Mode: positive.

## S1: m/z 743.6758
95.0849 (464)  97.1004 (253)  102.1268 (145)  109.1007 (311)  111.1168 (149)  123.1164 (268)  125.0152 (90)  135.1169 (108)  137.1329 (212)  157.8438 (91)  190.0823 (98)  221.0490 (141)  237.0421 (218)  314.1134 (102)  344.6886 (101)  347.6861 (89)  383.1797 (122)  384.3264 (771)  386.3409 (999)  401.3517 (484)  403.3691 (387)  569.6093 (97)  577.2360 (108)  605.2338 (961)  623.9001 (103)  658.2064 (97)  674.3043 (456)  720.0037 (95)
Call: By mass alone: 135.1169 C10H15+, 123.1164 C9H15+, 111.1168 C8H15+, 109.1007 C8H13+, 102.1268 C6H16N+, 97.1004 C7H13+, 95.0849 C7H11+. RT 30.5 min.

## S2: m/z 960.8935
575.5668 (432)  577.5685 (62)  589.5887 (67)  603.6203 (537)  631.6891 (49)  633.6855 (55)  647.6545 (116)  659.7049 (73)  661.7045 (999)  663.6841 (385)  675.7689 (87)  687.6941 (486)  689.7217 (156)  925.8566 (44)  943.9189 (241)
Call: Best ion formula, uncertain: C61H118NO6+. RT 30.6 min.

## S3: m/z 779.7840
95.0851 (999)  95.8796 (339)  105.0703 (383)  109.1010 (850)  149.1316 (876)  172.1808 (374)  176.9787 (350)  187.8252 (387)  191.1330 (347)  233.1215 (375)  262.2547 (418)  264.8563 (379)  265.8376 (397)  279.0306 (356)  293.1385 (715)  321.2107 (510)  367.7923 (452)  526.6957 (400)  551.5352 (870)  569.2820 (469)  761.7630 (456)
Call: Best ion formula, uncertain: C51H103O4+. This scan alone may not settle the call. RT 30.6 min.

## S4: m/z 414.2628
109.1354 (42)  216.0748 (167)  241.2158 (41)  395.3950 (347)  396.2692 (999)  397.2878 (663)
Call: Ion formula C25H36NO4+; adduct and structure open. This scan alone may not settle the call. Some main peaks are unassigned, so the spectrum may be mixed. RT 30.6 min.

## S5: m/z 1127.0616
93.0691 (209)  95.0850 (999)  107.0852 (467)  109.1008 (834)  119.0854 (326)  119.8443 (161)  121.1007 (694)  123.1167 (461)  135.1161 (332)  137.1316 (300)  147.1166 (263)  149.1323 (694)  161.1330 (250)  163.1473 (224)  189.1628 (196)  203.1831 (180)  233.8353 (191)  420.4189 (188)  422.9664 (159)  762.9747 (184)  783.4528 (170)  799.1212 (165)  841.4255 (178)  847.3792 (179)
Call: Best ion formula, uncertain: C80H136NO+. (p = 0.62). RT 30.6 min.
Fragment ions: m/z 420.4189 C28H54NO+; m/z 189.1628 C14H21+; m/z 163.1473 C12H19+; m/z 149.1323 C11H17+; m/z 147.1166 C11H15+; m/z 137.1316 C10H17+; m/z 135.1161 C10H15+; m/z 123.1167 C9H15+; m/z 121.1007 C9H13+; m/z 119.0854 C9H11+; m/z 109.1008 C8H13+; m/z 107.0852 C8H11+; m/z 95.0850 C7H11+; m/z 93.0691 C7H9+
Possible structures for C80H132O [M+NH4]+ (probability): Dolichol-16, CC(C)=CCCC(C)=CCCC(C)=CCCC(C)=CCCC(C)=CCCC(C)=CCCC(C)=CCCC(C)=CCCC(C)=CCCC(C)=CCCC(C)=CCCC(C)=CCCC(C)=CCCC(C)=CCCC(C)=CCCC(C)CCO, p=0.29; none of these, p=0.71

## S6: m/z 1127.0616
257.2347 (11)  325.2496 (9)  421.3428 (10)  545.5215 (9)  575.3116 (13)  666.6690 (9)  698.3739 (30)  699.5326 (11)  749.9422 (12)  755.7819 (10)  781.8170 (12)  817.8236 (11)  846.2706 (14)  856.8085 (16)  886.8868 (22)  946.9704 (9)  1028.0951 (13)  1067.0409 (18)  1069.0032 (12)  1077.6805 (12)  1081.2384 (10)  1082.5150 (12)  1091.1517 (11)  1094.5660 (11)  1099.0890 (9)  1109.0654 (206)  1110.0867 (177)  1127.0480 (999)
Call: Best ion formula, uncertain: C73H140NO6+. This scan alone may not settle the call. RT 30.6 min.

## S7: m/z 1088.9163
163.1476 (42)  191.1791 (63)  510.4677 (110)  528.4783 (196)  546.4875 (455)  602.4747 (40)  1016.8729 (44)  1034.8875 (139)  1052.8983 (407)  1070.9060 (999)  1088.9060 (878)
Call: Mass differences fit H2O to 1070.9060, 2 H2O to 1052.8983, 3 H2O to 1034.8875. RT 30.6 min.

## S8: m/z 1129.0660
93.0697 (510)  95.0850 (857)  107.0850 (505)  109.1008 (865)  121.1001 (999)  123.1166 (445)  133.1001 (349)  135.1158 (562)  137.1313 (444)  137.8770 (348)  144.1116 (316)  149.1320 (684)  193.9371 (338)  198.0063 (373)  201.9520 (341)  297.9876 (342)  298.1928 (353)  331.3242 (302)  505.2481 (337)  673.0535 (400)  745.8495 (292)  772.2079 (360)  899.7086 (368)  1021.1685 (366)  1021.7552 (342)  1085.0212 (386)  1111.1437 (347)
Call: Best ion formula, uncertain: C73H140NO6+. What was isolated is the M+2 isotope of that ion. (p = 0.59). RT 30.7 min.

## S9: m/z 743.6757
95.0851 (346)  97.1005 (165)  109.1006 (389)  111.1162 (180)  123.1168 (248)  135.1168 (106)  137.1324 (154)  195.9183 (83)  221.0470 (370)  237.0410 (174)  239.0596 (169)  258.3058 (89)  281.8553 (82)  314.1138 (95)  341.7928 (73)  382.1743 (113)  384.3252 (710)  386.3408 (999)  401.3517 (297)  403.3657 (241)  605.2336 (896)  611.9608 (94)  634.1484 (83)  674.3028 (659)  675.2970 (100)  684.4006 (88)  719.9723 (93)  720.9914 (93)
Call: By mass alone: 137.1324 C10H17+, 135.1168 C10H15+, 123.1168 C9H15+, 111.1162 C8H15+, 109.1006 C8H13+, 97.1005 C7H13+, 95.0851 C7H11+. RT 30.7 min.

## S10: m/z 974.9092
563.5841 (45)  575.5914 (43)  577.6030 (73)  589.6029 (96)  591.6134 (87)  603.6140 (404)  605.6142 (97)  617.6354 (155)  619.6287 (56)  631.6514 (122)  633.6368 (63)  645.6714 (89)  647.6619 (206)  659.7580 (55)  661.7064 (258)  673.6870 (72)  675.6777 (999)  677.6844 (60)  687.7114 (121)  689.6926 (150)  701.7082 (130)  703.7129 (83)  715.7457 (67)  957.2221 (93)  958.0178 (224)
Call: Best ion formula, uncertain: C62H120NO6+. RT 30.8 min.

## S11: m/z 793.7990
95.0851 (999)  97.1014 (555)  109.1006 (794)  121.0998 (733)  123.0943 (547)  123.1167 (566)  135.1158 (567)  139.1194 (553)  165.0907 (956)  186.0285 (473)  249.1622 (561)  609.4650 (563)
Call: Best ion formula, uncertain: C52H105O4+. This scan alone may not settle the call. RT 30.8 min.

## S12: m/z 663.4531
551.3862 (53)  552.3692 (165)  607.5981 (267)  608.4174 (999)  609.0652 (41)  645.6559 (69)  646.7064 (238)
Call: Best ion formula, uncertain: C42H64O4P+. This scan alone may not settle the call. RT 30.8 min.

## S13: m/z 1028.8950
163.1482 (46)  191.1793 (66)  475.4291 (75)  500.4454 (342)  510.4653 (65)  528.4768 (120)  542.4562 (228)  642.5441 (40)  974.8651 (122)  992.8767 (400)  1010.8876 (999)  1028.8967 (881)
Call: Mass differences fit H2O to 1010.8876, 2 H2O to 992.8767, 3 H2O to 974.8651. RT 30.9 min.

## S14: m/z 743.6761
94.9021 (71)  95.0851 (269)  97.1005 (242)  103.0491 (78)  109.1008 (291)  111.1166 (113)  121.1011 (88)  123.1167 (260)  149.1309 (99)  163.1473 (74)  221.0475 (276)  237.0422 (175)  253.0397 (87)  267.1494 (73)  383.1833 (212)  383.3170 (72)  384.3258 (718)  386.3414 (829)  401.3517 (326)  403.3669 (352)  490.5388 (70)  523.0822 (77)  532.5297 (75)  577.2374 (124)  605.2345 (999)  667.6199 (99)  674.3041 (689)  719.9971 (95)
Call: Best ion formula, uncertain: C49H88N2NaO+. This scan alone may not settle the call. (p = 0.85). RT 30.9 min.
Fragment ions: m/z 403.3669 C26H47N2O+; m/z 401.3517 C26H45N2O+; m/z 386.3414 C26H44NO+; m/z 384.3258 C26H42NO+; m/z 163.1473 C12H19+; m/z 123.1167 C9H15+; m/z 121.1011 C9H13+; m/z 111.1166 C8H15+; m/z 109.1008 C8H13+; m/z 97.1005 C7H13+; m/z 95.0851 C7H11+

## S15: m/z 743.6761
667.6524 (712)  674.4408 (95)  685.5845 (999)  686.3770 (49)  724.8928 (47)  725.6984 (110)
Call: Best ion formula, uncertain: C49H88N2NaO+. This scan alone may not settle the call. RT 30.9 min.

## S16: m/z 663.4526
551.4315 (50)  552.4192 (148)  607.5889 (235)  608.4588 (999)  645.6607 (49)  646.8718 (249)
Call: Ion formula C42H64O4P+; adduct and structure open. This scan alone may not settle the call. Some main peaks are unassigned, so the spectrum may be mixed. RT 31.0 min.

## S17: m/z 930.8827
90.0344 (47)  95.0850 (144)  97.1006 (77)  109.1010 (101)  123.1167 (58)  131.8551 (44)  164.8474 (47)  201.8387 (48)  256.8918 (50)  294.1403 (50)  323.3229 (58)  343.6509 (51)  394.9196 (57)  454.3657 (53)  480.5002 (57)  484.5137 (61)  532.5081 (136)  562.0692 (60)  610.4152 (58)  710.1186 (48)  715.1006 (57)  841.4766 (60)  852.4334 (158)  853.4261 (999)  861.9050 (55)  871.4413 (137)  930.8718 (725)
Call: Best ion formula, uncertain: C60H116NO5+. This scan alone may not settle the call. RT 31.0 min.

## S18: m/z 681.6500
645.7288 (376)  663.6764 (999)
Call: Likely inorganic or metal-containing ion. (p = 0.65). RT 31.0 min.

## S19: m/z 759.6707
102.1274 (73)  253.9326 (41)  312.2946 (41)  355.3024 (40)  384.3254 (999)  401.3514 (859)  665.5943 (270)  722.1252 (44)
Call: Tentative formulas, best first: C44H92N2O5P+ (score 0.24, explains 70%). By mass alone: 102.1274 C6H16N+. RT 31.0 min.

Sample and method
Source given for the study: soil microbial community
Instrument: LTQ Orbitrap Velos Pro
Study design: Arid grassland soil was dried at 45 C for 7 days to simulate summer drought, then wet to 19% water content. The soil lipidome was profiled over the first 180 min after wet-up, compared with the dry soil at 0 min.
Preparation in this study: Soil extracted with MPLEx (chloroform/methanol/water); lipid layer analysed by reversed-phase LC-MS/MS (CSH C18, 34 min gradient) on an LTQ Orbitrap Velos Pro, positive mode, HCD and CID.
Sample: material: arid grassland soil; time: 90 min after wet-up; treatment: rewetting with water to 19% gravimetric water; method: LC-MS/MS positive mode, reversed-phase lipidomics
Data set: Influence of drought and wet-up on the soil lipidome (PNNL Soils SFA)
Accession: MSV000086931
